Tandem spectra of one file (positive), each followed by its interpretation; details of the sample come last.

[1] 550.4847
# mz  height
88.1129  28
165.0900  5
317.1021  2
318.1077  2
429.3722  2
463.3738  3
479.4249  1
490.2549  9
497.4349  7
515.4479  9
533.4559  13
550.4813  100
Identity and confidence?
Ranked ion formulas (unconfirmed): C34H64NO4+ (57% of fragment height). Assuming C34H64NO4+: assigned ions: 533.4559 C34H61O4+, 515.4479 C34H59O3+, 497.4349 C34H57O2+. Mass differences fit H2O + NH3 to 515.4479. RT 4.3 min.

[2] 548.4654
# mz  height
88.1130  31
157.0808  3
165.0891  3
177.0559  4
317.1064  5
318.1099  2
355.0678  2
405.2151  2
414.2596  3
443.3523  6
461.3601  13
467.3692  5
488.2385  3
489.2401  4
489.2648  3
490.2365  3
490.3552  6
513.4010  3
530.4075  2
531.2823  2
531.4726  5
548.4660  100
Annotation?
Best ion formula, uncertain: C34H62NO4+. This scan alone may not settle the call. RT 4.4 min.

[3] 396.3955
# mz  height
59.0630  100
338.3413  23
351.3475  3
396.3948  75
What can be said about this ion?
Best ion formula, uncertain: C24H50N3O+. This ion alone may not settle the call. Much of the strong signal is not assigned to this ion. RT 4.4 min.

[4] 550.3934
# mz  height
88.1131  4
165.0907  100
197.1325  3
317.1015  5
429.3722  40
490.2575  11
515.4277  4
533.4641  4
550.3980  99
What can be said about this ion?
Ranked ion formulas (unconfirmed): C32H56NO4S+ (63% of fragment height). RT 4.4 min.

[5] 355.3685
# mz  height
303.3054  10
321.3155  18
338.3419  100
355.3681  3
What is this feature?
Best ion formula, uncertain: C22H47N2O+. Confidence 0.81. RT 4.5 min.

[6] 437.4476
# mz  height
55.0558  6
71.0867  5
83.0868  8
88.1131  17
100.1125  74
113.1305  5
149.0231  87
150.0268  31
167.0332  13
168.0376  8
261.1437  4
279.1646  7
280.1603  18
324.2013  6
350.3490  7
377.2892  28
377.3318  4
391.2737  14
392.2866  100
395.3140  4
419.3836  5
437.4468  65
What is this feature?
Best ion formula, uncertain: C28H57N2O+. This scan alone may not settle the call. RT 4.5 min.

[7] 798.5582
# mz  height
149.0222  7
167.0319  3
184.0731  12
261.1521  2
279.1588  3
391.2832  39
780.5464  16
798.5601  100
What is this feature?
Peaks explained: 391.2832 C24H39O4+, 279.1588 C16H23O4+, 184.0731 C5H15NO4P+. C44H81NO9P+; most likely C44H80NO9P as [M+H]+. No structure assigned. Likely class: Glycerophospholipids. Confidence 0.88. RT 4.5 min.

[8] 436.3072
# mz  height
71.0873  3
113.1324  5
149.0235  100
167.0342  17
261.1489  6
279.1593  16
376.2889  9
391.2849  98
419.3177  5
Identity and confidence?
Ranked ion formulas (unconfirmed): C25H42NO5+ (80% of fragment height). RT 4.5 min.

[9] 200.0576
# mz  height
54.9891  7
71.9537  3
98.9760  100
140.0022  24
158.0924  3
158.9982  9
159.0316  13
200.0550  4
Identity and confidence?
Reads as calcium adduct ion (CaC7H14NO3+). Confidence 0.58. RT 4.6 min.

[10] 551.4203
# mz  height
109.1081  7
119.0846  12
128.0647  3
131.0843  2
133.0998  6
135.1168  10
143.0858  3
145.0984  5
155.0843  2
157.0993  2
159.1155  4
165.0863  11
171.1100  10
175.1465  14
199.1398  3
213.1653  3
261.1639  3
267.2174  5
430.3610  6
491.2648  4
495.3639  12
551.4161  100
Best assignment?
Fragments with one fitting formula: 143.0858 C11H11+, 135.1168 C10H15+. RT 4.6 min.

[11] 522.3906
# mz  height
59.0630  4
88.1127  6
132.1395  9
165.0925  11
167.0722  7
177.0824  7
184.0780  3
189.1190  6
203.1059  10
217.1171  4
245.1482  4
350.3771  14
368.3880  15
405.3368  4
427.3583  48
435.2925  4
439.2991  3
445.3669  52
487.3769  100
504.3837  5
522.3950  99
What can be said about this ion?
A weak lead: LPE O-22:1, C27H56NO6P, [M+H]+. This scan alone may not settle the call. Confidence 0.76. RT 4.7 min.

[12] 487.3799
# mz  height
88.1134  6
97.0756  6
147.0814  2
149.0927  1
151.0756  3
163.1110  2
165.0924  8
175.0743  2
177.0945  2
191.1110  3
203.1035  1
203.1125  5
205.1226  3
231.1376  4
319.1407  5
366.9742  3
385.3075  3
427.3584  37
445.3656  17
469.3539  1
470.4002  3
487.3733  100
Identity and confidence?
Mass differences fit C2H4O2 to 427.3584. Fragments with one fitting formula: 165.0924 C10H13O2+, 97.0756 C5H9N2+. RT 4.8 min.

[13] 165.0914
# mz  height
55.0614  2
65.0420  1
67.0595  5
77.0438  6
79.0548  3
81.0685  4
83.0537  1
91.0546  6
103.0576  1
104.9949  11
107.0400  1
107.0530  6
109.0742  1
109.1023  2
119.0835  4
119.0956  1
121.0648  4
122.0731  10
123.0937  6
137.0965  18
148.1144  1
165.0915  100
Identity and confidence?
C10H13O2+; most likely C10H12O2 as [M+H]+. No structure assigned. This scan alone may not settle the call. Confidence 0.77. RT 4.8 min.
Chance of each structure for C10H12O2 [M+H]+: (2,3,5-trimethylphenyl) formate, Cc1cc(C)c(C)c(OC=O)c1, p=14%; 4-methyl-2-(2-methylpropylidene)cyclopent-4-ene-1,3-dione, CC1=CC(=O)C(=CC(C)C)C1=O, p=7%; CC1=C2CCC(C)C=C2OC1=O, p=6%; other, p=73%

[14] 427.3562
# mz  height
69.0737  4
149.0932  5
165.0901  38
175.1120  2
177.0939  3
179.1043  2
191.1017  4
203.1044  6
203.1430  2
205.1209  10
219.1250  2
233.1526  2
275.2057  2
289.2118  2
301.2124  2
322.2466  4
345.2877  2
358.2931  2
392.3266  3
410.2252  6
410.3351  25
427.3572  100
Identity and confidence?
Best ion formula, uncertain: C29H47O2+. This scan alone may not settle the call. RT 4.9 min.

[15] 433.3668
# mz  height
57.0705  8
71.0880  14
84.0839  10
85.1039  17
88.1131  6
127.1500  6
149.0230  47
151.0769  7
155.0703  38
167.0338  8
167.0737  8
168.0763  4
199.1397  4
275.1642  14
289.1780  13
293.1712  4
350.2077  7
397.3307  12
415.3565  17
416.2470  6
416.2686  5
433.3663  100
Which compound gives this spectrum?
Fragment formulas: 415.3565 C28H47O2+, 155.0703 C8H11O3+, 57.0705 C4H9+. Best ion formula, uncertain: C28H49O3+. RT 4.9 min.

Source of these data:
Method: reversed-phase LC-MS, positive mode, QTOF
Run type: pooled QC
Project: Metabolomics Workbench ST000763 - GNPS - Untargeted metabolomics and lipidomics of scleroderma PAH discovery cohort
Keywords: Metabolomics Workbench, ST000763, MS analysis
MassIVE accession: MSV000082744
